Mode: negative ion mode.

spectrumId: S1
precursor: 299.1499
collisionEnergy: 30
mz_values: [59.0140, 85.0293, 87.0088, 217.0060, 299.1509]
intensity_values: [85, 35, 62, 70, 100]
annotation: ["C2H3O2-", "C4H5O2-", "C3H3O3-", null, "C15H23O6- (precursor)"]
Interpretation: Tentative composition C15H23O6-. This scan alone may not settle the call. The spectrum may be mixed. Retention 10.5 min.

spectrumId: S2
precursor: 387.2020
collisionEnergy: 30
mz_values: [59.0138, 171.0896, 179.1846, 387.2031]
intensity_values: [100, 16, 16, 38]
annotation: ["C2H3O2-", null, null, "C19H31O8- (precursor)"]
Interpretation: Tentative composition C19H31O8-. The spectrum may be mixed. Retention 10.5 min.

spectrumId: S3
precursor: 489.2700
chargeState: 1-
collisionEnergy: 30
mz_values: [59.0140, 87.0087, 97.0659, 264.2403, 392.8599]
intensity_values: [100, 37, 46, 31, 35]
annotation: ["C2H3O2-", "C3H3O3-", "C6H9O-", null, null]
Interpretation: Tentative composition C24H41O10-. This ion alone may not settle the call. The spectrum may be mixed. Retention 10.5 min.

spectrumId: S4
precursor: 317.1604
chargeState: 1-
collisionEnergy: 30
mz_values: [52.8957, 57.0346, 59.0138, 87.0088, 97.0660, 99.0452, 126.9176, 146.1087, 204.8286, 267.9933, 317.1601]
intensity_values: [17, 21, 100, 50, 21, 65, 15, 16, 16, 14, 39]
annotation: [null, "C3H5O-", "C2H3O2-", "C3H3O3-", "C6H9O-", "C5H7O2-", null, null, null, null, "C15H25O7- (precursor)"]
Interpretation: Tentative composition C15H25O7-. Retention 10.5 min.

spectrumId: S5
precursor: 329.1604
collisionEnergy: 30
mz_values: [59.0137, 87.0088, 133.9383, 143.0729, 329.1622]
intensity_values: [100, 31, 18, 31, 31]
annotation: ["C2H3O2-", "C3H3O3-", null, null, "C16H25O7- (precursor)"]
Interpretation: Tentative composition C16H25O7-. This scan alone may not settle the call. Retention 10.5 min.

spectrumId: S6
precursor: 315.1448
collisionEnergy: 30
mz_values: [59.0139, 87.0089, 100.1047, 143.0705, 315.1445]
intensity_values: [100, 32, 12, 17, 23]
annotation: ["C2H3O2-", "C3H3O3-", null, "C7H11O3-", "C15H23O7- (precursor)"]
Interpretation: Composition C15H23O7-; not identified further. This scan alone may not settle the call. Retention 10.5 min.

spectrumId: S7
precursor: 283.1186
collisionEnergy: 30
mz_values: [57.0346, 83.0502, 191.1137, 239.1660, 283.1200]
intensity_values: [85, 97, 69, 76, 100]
annotation: ["C3H5O-", "C5H7O-", null, null, "C14H19O6- (precursor)"]
Interpretation: Tentative composition C14H19O6-. The spectrum may be mixed. Retention 10.5 min.
Candidates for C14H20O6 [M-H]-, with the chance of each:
- 1,2-bis(oxiran-2-ylmethyl)cyclohexane-1,4-dicarboxylic acid, O=C(O)C1CCC(CC2CO2)(C(=O)O)C(CC2CO2)C1: 18%
- none of these: 82%

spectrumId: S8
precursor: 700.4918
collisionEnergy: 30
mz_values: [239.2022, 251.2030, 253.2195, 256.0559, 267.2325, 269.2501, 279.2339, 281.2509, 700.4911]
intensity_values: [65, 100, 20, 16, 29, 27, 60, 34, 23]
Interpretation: Composition C38H71NO8P-; not identified further. The spectrum may be mixed. Retention 10.5 min.

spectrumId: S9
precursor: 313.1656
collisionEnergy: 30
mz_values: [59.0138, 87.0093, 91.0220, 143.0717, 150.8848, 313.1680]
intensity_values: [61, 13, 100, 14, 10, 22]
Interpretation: Tentative composition C16H25O6-. This scan alone may not settle the call. The spectrum may be mixed. Retention 10.5 min.

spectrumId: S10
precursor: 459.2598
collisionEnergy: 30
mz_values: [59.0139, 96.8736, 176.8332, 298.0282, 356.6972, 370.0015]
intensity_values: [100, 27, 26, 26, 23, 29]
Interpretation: Tentative composition C23H39O9-. This scan alone may not settle the call. The spectrum may be mixed. Retention 10.5 min.

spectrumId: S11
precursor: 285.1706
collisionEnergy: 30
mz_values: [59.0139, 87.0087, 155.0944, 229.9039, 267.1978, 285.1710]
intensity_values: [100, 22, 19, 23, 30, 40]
annotation: ["C2H3O2-", "C3H3O3-", null, null, null, "C15H25O5- (precursor)"]
Interpretation: Tentative composition C15H25O5-. The spectrum may be mixed. Retention 10.5 min.

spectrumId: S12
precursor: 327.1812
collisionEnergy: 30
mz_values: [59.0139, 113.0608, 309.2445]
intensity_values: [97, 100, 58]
annotation: ["C2H3O2-", "C6H9O2-", null]
Interpretation: Tentative composition C17H27O6-. The spectrum may be mixed. Retention 10.5 min.

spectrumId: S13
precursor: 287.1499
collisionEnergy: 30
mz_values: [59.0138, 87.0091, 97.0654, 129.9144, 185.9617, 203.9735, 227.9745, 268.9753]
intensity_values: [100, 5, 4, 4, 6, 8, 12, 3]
annotation: ["C2H3O2-", "C3H3O3-", null, null, null, null, null, null]
Interpretation: Tentative composition C14H23O6-. The spectrum may be mixed. Retention 10.5 min.

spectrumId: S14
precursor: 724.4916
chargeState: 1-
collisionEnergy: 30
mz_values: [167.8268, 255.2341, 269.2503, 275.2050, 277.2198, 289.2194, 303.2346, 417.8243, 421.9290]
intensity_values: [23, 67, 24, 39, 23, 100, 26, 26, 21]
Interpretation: Composition C40H71NO8P-; not identified further. This scan alone may not settle the call. Retention 10.5 min.

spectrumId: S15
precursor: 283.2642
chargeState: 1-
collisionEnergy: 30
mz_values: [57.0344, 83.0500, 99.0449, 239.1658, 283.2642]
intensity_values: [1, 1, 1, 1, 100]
annotation: ["C3H5O-", "C5H7O-", "C5H7O2-", null, "C18H35O2- (precursor)"]
Interpretation: Ion C18H35O2-, likely [M-H]- of C18H36O2; structure open. Retention 10.5 min.

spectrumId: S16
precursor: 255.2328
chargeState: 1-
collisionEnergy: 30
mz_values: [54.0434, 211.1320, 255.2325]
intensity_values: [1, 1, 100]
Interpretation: Tentative composition C16H31O2-. This scan alone may not settle the call. Retention 10.5 min.

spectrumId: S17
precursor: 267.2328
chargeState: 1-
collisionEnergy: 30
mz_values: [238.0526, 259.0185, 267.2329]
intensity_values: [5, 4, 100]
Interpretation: Composition C17H31O2-; not identified further. Possibly formed in the source. Retention 10.5 min.

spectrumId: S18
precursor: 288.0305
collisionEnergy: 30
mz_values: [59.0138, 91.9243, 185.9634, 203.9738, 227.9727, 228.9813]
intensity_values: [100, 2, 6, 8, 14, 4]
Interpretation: Candidate ion formulas, none certain: C11H12Cl2N3O2- 0.30. The spectrum may be mixed. Retention 10.5 min.

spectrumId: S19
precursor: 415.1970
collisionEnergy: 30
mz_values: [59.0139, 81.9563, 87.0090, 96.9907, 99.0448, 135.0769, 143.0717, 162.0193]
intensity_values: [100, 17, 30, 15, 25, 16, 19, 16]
annotation: ["C2H3O2-", null, "C3H3O3-", null, "C5H7O2-", null, "C7H11O3-", null]
Interpretation: Tentative composition C20H31O9-. The spectrum may be mixed. Retention 10.5 min.

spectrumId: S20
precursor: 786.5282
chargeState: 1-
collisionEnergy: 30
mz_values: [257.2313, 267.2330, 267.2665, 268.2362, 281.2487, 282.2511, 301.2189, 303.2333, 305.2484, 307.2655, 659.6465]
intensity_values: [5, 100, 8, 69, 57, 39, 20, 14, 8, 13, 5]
annotation: [null, "C17H31O2-", null, null, "C18H33O2-", null, null, "C20H31O2-", "C20H33O2-", null, null]
Interpretation: Tentative composition C42H77NO10P-. Retention 10.5 min.

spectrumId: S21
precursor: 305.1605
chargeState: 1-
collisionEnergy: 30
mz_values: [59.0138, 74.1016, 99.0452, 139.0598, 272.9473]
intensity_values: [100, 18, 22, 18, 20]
annotation: ["C2H3O2-", null, "C5H7O2-", null, null]
Interpretation: Tentative composition C14H25O7-. Retention 10.5 min.

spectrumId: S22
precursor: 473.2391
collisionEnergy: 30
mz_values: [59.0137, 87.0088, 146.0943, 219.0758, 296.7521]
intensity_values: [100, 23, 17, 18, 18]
annotation: ["C2H3O2-", "C3H3O3-", null, null, null]
Interpretation: Tentative composition C23H37O10-. This ion alone may not settle the call. The spectrum may be mixed. Retention 10.5 min.

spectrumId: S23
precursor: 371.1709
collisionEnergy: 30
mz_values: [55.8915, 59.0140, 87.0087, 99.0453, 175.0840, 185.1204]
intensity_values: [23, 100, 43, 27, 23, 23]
annotation: [null, "C2H3O2-", "C3H3O3-", "C5H7O2-", null, null]
Interpretation: Tentative composition C18H27O8-. The spectrum may be mixed. Retention 10.5 min.

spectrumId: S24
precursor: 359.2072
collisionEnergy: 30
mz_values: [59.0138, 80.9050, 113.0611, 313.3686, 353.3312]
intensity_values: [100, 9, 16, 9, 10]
annotation: ["C2H3O2-", null, "C6H9O2-", null, null]
Interpretation: Tentative composition C18H31O7-. The spectrum may be mixed. Retention 10.5 min.

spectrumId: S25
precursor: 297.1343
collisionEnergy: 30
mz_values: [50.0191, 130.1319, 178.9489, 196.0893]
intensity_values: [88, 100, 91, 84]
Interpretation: Tentative composition C15H21O6-. This scan alone may not settle the call. The spectrum may be mixed. Retention 10.5 min.

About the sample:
Organism or sample type: Caenorhabditis elegans
Instrument: Thermo Orbitrap ID-X Tribrid
Genotype: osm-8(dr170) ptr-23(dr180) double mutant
Time: day 1 adult
Medium: NGM plates with OP50, 51 mM NaCl
Method: negative mode lipidomics, C18
Material: whole worms (day 1 adults)
This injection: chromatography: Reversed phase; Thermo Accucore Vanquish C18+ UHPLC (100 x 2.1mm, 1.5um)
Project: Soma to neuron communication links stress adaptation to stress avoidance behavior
